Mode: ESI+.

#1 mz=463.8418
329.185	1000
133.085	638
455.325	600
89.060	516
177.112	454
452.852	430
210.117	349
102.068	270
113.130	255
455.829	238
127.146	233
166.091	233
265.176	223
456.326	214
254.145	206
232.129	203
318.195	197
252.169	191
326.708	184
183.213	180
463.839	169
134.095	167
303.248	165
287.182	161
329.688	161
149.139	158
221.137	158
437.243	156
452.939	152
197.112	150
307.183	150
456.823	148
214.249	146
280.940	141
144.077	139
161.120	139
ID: Fragments with one fitting formula: 149.139 C5H17N4O+, 89.060 C4H9O2+. Often a marker: 89.060 (polyethylene glycol unit); isomers are possible. No confident formula. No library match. Retention time: 8.7 min.

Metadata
Sample origin: Homo sapiens
Instrument: maXis
Sample metadata: material: skin swab, Arm; time: week 6.5; method: C18 positive ESI, maXis Q-TOF; clinical group: healthy; treatment: common beauty products applied
Data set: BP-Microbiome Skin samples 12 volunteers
